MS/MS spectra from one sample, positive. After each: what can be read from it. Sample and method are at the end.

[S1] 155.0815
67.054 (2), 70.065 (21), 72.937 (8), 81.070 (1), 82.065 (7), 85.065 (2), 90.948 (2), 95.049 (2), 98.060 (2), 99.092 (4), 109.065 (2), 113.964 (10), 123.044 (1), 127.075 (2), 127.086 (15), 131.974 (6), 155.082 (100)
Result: Likely Cyclo-prolylglycine, O=C1NCC(=O)N2CCCC12 or a close isomer (C7H10N2O2, [M+H]+). Likely class: Carboxylic acids and derivatives. Estimated probability 0.74. Eluted at 70 s.
Chance of each structure for C7H10N2O2 [M+H]+: Cyclo-prolylglycine, O=C1NCC(=O)N2CCCC12: 0.74 | not listed: 0.26
Annotated peaks: m/z 155.082 precursor | m/z 127.086 C6H11N2O+ | m/z 99.092 C5H11N2+ | m/z 98.060 C5H8NO+ | m/z 95.049 C6H7O+ | m/z 85.065 C5H9O+ | m/z 82.065 C5H8N+ | m/z 81.070 C6H9+ | m/z 70.065 C4H8N+ | m/z 67.054 C5H7+

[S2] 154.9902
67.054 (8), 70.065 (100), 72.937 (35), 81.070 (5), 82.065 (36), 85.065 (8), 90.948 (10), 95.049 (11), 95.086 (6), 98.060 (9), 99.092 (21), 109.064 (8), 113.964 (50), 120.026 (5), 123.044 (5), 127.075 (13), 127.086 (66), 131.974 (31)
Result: Likely iron adduct ion: FeC4H7N2O+. Estimated probability 0.95. Eluted at 74 s.

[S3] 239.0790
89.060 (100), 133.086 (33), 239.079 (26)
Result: [M+Na]+ of C12H12N2O2; best candidate, uncertain: N-Acetyl-beta-oxotryptamine, CC(=O)NCC(=O)c1c[nH]c2ccccc12. This ion alone may not settle the call. Estimated probability 0.63. Eluted at 77 s.

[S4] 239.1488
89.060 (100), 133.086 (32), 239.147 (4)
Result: Likely pentaethylene glycol, OCCOCCOCCOCCOCCO (C10H22O6, [M+H]+). Likely class: Organooxygen compounds. Estimated probability 0.90. Eluted at 81 s.
Chance of each structure for C10H22O6 [M+H]+: pentaethylene glycol, OCCOCCOCCOCCOCCO: 0.90 | not listed: 0.10
Annotated peaks: m/z 239.147 precursor | m/z 133.086 C6H13O3+ (piece *CCOCCOCCO) | m/z 89.060 C4H9O2+ (piece *CCOCCO)

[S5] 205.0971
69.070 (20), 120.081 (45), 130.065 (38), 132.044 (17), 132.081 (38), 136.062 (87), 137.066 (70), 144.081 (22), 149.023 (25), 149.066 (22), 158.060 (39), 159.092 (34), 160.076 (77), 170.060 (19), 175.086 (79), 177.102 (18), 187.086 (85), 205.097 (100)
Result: Tentative composition C11H13N2O2+. Estimated probability 0.70. Eluted at 82 s.
Chance of each structure for C11H12N2O2 [M+H]+: O=C1CNC(=O)C(Cc2ccccc2)N1: 0.21 | not listed: 0.79
Annotated peaks: m/z 205.097 precursor | m/z 187.086 C11H11N2O+ | m/z 177.102 C10H13N2O+ | m/z 175.086 C10H11N2O+ | m/z 170.060 C11H8NO+ | m/z 160.076 C10H10NO+ | m/z 159.092 C10H11N2+ | m/z 158.060 C10H8NO+ | m/z 144.081 C10H10N+ | m/z 132.081 C9H10N+ | m/z 132.044 C8H6NO+ | m/z 130.065 C9H8N+ | m/z 120.081 C8H10N+ | m/z 69.070 C5H9+

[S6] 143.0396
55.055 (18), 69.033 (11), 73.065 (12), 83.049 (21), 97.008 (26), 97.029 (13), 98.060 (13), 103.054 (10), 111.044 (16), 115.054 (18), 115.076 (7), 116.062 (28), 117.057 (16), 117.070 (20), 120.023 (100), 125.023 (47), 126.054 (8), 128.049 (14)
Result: Low-mass fragments fit 98.060 C5H8NO+, 83.049 C5H7O+, 69.033 C4H5O+. Eluted at 90 s.

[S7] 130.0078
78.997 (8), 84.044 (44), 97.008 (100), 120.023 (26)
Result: Likely aluminium adduct ion: AlC3H5NO3+. Estimated probability 0.52. Eluted at 100 s.

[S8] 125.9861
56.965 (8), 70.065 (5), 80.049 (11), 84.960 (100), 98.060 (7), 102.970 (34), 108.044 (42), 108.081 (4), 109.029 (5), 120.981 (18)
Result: Likely calcium adduct ion: CaC3H4NO2+. Estimated probability 0.65. Eluted at 106 s.

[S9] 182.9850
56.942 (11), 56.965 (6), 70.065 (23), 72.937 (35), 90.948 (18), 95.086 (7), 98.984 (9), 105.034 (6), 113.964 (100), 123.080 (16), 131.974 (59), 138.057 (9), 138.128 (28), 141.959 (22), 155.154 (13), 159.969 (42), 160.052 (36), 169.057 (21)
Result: Likely inorganic or metal-containing ion. A better scan would help confirm this. Estimated probability 0.78. Eluted at 107 s.

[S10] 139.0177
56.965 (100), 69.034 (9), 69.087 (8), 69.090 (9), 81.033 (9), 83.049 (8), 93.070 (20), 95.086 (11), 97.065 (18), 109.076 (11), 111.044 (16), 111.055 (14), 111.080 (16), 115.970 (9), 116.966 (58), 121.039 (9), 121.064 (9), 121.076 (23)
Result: Not annotated. Eluted at 110 s.

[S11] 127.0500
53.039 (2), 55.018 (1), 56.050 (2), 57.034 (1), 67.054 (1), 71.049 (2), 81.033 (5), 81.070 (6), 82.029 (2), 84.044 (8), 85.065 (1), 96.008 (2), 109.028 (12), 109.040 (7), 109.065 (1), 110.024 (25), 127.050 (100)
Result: [M+H]+ of C5H6N2O2; best candidate, uncertain: Thymine, Cc1cnc(O)nc1O. Likely class: Diazines. Estimated probability 0.53. Eluted at 114 s.
Chance of each structure for C5H6N2O2 [M+H]+: Thymine, Cc1cnc(O)nc1O: 0.53 | not listed: 0.47
Annotated peaks: m/z 127.050 precursor | m/z 110.024 C5H4NO2+ | m/z 109.040 C5H5N2O+ | m/z 96.008 C4H2NO2+ | m/z 84.044 C4H6NO+ | m/z 82.029 C4H4NO+ | m/z 71.049 C4H7O+ | m/z 57.034 C3H5O+ | m/z 56.050 C3H6N+ | m/z 55.018 C3H3O+ | m/z 53.039 C4H5+

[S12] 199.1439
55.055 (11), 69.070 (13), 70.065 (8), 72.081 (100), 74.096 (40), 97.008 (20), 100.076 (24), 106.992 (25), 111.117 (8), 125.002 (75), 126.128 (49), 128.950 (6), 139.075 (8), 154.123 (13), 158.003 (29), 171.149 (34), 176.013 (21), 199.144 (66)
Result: Tentative composition C10H19N2O2+. A better scan would help confirm this. Estimated probability 0.76. Eluted at 117 s.
Chance of each structure: 3,6-Diisopropylpiperazine-2,5-dione, CC(C)C1NC(=O)C(C(C)C)NC1=O as [M+H]+: 0.25 | Valylvaline, CC(C)C(N)C(=O)NC(C(=O)O)C(C)C as [M+H-H2O]+: 0.03 | 3-ethyl-3-methyl-6-propan-2-ylpiperazine-2,5-dione, CCC1(C)NC(=O)C(C(C)C)NC1=O as [M+H]+: 0.03 | not listed: 0.69
Annotated peaks: m/z 199.144 precursor | m/z 171.149 C9H19N2O+ | m/z 154.123 C9H16NO+ | m/z 139.075 C8H11O2+ | m/z 126.128 C8H16N+ | m/z 111.117 C8H15+ | m/z 100.076 C5H10NO+ | m/z 74.096 C4H12N+ | m/z 72.081 C4H10N+ | m/z 70.065 C4H8N+ | m/z 69.070 C5H9+ | m/z 55.055 C4H7+

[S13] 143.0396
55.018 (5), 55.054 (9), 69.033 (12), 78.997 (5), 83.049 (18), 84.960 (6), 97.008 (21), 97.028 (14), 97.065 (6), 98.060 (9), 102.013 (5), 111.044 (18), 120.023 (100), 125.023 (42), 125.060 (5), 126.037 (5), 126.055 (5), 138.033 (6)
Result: Low-mass fragments fit 98.060 C5H8NO+, 97.065 C6H9O+, 83.049 C5H7O+, 69.033 C4H5O+. Eluted at 119 s.

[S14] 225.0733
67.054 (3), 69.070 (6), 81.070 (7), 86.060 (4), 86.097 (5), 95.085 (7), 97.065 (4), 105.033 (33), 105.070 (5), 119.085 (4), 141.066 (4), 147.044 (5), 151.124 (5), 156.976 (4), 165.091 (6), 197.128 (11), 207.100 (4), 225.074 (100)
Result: Low-mass fragments fit 97.065 C6H9O+, 95.085 C7H11+, 86.060 C4H8NO+, 81.070 C6H9+, 69.070 C5H9+, 67.054 C5H7+. Eluted at 120 s.

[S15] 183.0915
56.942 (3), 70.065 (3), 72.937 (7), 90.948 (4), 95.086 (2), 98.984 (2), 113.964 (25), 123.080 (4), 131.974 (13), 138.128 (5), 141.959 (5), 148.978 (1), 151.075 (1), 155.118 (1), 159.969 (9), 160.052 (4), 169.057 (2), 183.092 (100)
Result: Likely inorganic or metal-containing ion. A better scan would help confirm this. Estimated probability 0.78. Eluted at 125 s.

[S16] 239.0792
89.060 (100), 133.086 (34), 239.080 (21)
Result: [M+Na]+ of C12H12N2O2; best candidate, uncertain: N-Acetyl-beta-oxotryptamine, CC(=O)NCC(=O)c1c[nH]c2ccccc12. This ion alone may not settle the call. Estimated probability 0.63. Eluted at 132 s.

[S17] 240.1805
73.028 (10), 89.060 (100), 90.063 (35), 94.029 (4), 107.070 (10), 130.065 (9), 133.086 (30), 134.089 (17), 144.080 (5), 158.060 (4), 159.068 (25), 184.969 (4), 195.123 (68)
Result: [M+NH4]+ of C10H22O5; a weak lead is 3,6,9,12-Tetraoxatetradecan-1-ol, CCOCCOCCOCCOCCO or something close to it. Likely class: Organooxygen compounds. Estimated probability 0.52. Eluted at 132 s.
Chance of each structure for C10H22O5 [M+NH4]+: 3,6,9,12-Tetraoxatetradecan-1-ol, CCOCCOCCOCCOCCO: 0.43 | not listed: 0.57
Annotated peaks: m/z 195.123 C8H19O5+ | m/z 107.070 C4H11O3+ | m/z 89.060 C4H9O2+ | m/z 73.028 C3H5O2+

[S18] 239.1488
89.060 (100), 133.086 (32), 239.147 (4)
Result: Likely pentaethylene glycol, OCCOCCOCCOCCOCCO (C10H22O6, [M+H]+). Likely class: Organooxygen compounds. Estimated probability 0.90. Eluted at 134 s.
Chance of each structure for C10H22O6 [M+H]+: pentaethylene glycol, OCCOCCOCCOCCOCCO: 0.90 | not listed: 0.10
Annotated peaks: m/z 239.147 precursor | m/z 133.086 C6H13O3+ (piece *CCOCCOCCO) | m/z 89.060 C4H9O2+ (piece *CCOCCO)

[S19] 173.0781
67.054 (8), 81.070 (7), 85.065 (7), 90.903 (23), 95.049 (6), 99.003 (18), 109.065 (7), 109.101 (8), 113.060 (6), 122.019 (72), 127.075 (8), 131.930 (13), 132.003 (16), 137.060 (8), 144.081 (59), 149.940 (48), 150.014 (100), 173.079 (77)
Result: Tentative composition C6H14NaO4+. This ion alone may not settle the call. Much of the strong signal is not assigned to this ion. Eluted at 139 s.

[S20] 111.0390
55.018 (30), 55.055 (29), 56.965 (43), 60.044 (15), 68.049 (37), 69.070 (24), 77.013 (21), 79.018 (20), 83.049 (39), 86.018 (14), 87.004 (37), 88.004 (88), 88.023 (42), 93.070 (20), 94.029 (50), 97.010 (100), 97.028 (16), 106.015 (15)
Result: Low-mass fragments fit 60.044 C2H6NO+. Eluted at 147 s.

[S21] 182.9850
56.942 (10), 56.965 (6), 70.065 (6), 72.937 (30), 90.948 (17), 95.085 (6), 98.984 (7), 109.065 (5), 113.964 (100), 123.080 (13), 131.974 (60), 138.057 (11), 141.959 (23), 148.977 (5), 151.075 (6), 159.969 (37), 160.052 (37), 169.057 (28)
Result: Likely inorganic or metal-containing ion. A better scan would help confirm this. Estimated probability 0.78. Eluted at 149 s.

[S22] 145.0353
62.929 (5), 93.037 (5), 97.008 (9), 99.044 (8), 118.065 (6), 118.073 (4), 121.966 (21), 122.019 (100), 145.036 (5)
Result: Low-mass fragments fit 99.044 C5H7O2+. Eluted at 155 s.

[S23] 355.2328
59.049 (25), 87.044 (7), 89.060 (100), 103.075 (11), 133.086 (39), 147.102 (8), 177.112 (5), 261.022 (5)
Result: [M+H]+ of C16H34O8; a weak lead is COCCOCCOCCOCCOCCOCCOCCCO or something close to it. Likely class: Organooxygen compounds. Estimated probability 0.51. Eluted at 160 s.
Chance of each structure for C16H34O8 [M+H]+: COCCOCCOCCOCCOCCOCCOCCOC: 0.23 | COCCOCCOCCOCCOCCOCCOCCCO: 0.05 | not listed: 0.72
Annotated peaks: m/z 177.112 C8H17O4+ | m/z 147.102 C7H15O3+ | m/z 133.086 C6H13O3+ | m/z 103.075 C5H11O2+ | m/z 89.060 C4H9O2+ | m/z 87.044 C4H7O2+ | m/z 59.049 C3H7O+

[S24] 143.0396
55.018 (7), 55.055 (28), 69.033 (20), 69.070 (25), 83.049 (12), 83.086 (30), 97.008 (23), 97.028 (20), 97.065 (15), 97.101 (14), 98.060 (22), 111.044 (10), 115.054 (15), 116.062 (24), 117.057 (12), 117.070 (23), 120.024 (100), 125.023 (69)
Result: Low-mass fragments fit 98.060 C5H8NO+, 97.065 C6H9O+, 83.049 C5H7O+, 69.070 C5H9+, 69.033 C4H5O+. Eluted at 161 s.

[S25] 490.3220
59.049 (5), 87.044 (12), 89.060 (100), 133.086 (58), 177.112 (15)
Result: Likely COCCOCCOCCOCCOCCOCCOCCOCCOCCOCCO (C21H44O11, [M+NH4]+). Likely class: Organooxygen compounds. Estimated probability 0.72. Eluted at 165 s.
Chance of each structure for C21H44O11 [M+NH4]+: COCCOCCOCCOCCOCCOCCOCCOCCOCCOCCO: 0.72 | not listed: 0.28
Annotated peaks: m/z 177.112 C8H17O4+ | m/z 133.086 C6H13O3+ | m/z 89.060 C4H9O2+ | m/z 87.044 C4H7O2+ | m/z 59.049 C3H7O+

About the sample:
Source: Bacillus licheniformis
MS platform: Q Exactive Plus
Study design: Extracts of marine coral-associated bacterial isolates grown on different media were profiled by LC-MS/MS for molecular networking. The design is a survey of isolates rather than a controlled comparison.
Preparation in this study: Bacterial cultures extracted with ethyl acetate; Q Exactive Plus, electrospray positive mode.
Method: Q Exactive Plus, positive ESI
Material: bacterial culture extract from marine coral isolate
Extract: ethyl acetate
Dataset: 18 Bacterial Strains 03092020
